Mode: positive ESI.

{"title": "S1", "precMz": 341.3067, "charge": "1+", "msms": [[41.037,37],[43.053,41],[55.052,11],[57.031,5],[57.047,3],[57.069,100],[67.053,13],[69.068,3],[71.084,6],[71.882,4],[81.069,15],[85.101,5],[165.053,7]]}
The ion is C21H41O3+. This scan alone may not settle the call. Estimated probability 0.98. Eluted at 551 s.
Peaks: 41.037 C3H5+; 57.069 C4H9+; 71.084 C5H11+; 81.069 C6H9+; 85.101 C6H13+

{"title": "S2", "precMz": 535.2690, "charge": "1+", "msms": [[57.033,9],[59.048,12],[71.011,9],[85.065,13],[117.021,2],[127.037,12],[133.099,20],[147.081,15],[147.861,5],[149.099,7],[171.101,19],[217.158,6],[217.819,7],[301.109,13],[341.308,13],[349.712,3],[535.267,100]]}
Small ions: 85.065 C5H9O+, 59.048 C3H7O+, 57.033 C3H5O+. Eluted at 552 s.

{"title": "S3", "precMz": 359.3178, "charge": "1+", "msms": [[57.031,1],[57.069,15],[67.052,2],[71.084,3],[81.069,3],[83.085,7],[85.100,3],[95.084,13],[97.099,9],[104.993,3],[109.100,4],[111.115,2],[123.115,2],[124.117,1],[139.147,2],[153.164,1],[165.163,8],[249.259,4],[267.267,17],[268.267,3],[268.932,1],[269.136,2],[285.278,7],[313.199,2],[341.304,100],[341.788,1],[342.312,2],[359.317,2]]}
Likely the lipid MG 18:0 (C21H42O4, [M+H]+). Estimated probability 0.74. Eluted at 552 s.
Peaks: 57.069 C4H9+; 83.085 C6H11+; 109.100 C8H13+; 165.163 C12H21+; 267.267 C18H35O+; 285.278 C18H37O2+; 341.304 C21H41O3+; 359.317 precursor

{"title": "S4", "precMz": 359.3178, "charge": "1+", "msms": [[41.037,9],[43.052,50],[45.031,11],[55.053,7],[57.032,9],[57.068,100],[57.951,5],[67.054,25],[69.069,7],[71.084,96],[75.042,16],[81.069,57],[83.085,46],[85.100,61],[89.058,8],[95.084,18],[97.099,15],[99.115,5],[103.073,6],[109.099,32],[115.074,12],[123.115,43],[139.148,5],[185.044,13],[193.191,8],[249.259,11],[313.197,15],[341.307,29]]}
The ion is C21H43O4+. This scan alone may not settle the call. Eluted at 552 s.

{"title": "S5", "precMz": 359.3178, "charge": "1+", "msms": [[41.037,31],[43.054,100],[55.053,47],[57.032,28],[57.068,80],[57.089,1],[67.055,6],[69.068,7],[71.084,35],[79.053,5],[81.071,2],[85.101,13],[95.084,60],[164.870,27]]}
The ion is C21H43O4+. This scan alone may not settle the call. Eluted at 552 s.

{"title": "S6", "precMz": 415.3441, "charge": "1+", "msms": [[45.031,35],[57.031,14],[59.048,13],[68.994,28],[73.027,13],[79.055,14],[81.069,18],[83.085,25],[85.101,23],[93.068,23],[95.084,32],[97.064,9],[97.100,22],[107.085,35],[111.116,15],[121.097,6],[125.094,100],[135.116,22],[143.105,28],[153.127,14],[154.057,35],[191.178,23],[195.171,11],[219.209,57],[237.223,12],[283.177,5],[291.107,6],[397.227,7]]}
C24H47O5+; most likely C24H46O5 as [M+H]+. No structure assigned. Likely class: Fatty Acyls. This scan alone may not settle the call. Estimated probability 0.88. Eluted at 556 s.
Peaks: 59.048 C3H7O+; 79.055 C6H7+; 81.069 C6H9+; 83.085 C6H11+; 85.101 C6H13+; 93.068 C7H9+; 95.084 C7H11+; 97.064 C6H9O+; 97.100 C7H13+; 107.085 C8H11+; 111.116 C8H15+; 135.116 C10H15+; 143.105 C8H15O2+; 153.127 C10H17O+; 191.178 C14H23+; 219.209 C16H27+

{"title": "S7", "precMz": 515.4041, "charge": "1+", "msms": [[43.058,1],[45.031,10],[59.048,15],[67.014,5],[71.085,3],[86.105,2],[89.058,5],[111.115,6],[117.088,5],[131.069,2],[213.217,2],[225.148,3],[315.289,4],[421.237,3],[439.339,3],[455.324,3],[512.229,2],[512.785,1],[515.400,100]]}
Small ions: 111.115 C8H15+, 71.085 C5H11+, 59.048 C3H7O+. Eluted at 557 s.

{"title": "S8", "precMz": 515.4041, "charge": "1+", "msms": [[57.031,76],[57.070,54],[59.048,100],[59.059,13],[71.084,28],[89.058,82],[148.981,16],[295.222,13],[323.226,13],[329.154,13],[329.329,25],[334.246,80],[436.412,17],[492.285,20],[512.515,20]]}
Small ions: 59.048 C3H7O+, 57.070 C4H9+. Eluted at 557 s.

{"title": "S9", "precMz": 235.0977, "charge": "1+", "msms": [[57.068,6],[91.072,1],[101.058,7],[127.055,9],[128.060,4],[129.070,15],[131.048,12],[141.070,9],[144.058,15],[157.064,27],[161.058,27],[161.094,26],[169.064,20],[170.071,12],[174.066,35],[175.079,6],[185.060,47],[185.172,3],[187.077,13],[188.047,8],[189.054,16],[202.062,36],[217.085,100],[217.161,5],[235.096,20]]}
C13H15O4+; most likely C13H14O4 as [M+H]+. No structure assigned. Estimated probability 0.78. Eluted at 560 s.
Peaks: 101.058 C5H9O2+; 129.070 C10H9+; 131.048 C9H7O+; 141.070 C11H9+; 157.064 C11H9O+; 161.058 C10H9O2+; 161.094 C11H13O+; 169.064 C12H9O+; 170.071 C12H10O+•; 174.066 C11H10O2+•; 189.054 C11H9O3+; 202.062 C12H10O3+•; 217.085 C13H13O3+; 235.096 precursor

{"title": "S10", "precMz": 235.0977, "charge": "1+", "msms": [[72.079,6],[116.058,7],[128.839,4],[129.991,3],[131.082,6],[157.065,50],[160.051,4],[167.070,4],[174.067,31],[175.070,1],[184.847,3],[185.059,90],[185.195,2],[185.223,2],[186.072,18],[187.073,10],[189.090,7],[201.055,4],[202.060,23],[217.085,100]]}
C13H15O4+; most likely C13H14O4 as [M+H]+. No structure assigned. This scan alone may not settle the call. Estimated probability 0.90. Eluted at 561 s.
Peaks: 174.067 C11H10O2+•; 185.059 C12H9O2+; 189.090 C12H13O2+; 202.060 C12H10O3+•; 217.085 C13H13O3+

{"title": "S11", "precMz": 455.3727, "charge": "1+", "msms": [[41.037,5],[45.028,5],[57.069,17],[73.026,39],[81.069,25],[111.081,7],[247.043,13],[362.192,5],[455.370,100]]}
Best ion formula, uncertain: C25H52NaO5+. Another ion of the same compound would help confirm this. Eluted at 562 s.

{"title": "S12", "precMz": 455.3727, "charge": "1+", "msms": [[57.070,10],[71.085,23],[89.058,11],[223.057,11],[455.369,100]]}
C25H52NaO5+; most likely C25H52O5 as [M+Na]+. No structure assigned. Likely class: Organooxygen compounds. Another ion of the same compound would help confirm this. Estimated probability 0.81. Eluted at 564 s.
Peaks: 57.070 C4H9+; 71.085 C5H11+; 455.369 precursor

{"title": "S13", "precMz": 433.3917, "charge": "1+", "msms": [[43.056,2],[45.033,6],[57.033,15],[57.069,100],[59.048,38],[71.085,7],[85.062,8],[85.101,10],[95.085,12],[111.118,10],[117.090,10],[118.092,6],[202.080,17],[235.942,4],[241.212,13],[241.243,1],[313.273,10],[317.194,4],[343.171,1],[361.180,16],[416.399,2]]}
C25H53O5+; most likely C25H52O5 as [M+H]+. No structure assigned. This scan alone may not settle the call. Estimated probability 0.81. Eluted at 566 s.
Chance of each structure for C25H52O5 [M+H]+: CCCCCCCCCCCCCOCC(C)OCC(C)OCC(C)OCC(C)O (in silico), p=0.13; other, p=0.87
Peaks: 45.033 C2H5O+; 57.033 C3H5O+; 57.069 C4H9+; 59.048 C3H7O+; 71.085 C5H11+; 85.101 C6H13+; 95.085 C7H11+; 117.090 C6H13O2+

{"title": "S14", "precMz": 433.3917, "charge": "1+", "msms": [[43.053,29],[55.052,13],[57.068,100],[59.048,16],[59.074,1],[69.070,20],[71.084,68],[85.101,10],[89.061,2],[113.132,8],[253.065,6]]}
C25H53O5+; most likely C25H52O5 as [M+H]+. No structure assigned. Likely class: Organooxygen compounds. Estimated probability 0.82. Eluted at 566 s.
Chance of each structure for C25H52O5 [M+H]+: CCCCCCCCCCCCCOCC(C)OCC(C)OCC(C)OCC(C)O (in silico), p=0.16; other, p=0.84
Peaks: 43.053 C3H7+; 59.048 C3H7O+; 69.070 C5H9+; 71.084 C5H11+; 85.101 C6H13+; 113.132 C8H17+

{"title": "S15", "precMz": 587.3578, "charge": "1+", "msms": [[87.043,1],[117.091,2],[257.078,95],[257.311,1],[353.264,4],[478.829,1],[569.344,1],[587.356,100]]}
Candidate ion formulas, none certain: C32H52NaO8+ (82% of fragment height). Eluted at 568 s.

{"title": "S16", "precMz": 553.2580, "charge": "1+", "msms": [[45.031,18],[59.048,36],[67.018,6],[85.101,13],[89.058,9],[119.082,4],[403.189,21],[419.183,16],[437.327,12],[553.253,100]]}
Small ions: 85.101 C6H13+, 67.018 C4H3O+, 59.048 C3H7O+. Eluted at 568 s.

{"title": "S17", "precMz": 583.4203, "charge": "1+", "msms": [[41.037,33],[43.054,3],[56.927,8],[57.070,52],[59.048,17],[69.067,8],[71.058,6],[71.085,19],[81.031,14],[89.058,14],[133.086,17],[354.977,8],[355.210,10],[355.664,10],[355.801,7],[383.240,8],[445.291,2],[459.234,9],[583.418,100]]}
Small ions: 71.085 C5H11+, 57.070 C4H9+, 43.054 C3H7+. Eluted at 569 s.

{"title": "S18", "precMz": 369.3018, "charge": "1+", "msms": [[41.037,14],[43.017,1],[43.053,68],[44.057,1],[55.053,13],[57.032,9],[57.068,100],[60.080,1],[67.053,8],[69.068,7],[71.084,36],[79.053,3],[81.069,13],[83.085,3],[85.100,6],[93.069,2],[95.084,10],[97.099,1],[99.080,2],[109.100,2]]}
The ion is C22H41O4+. This scan alone may not settle the call. Eluted at 572 s.

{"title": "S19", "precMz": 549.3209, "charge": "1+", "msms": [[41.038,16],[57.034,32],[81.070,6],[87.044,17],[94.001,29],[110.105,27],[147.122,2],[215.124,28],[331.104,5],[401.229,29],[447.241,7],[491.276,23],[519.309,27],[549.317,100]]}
Small ions: 147.122 C5H15N4O+, 87.044 C4H7O2+, 81.070 C6H9+, 57.034 C3H5O+, 41.038 C3H5+. Eluted at 573 s.

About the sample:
Source: Aspergillus parvulus
Mass spectrometer: 6545 Q-TOF LC/MS
Strain: IBT 22039
Medium: malt extract autolysate agar
Setting: agar plate screening
Data set: Production of fungal quinones - problems and prospects MS data
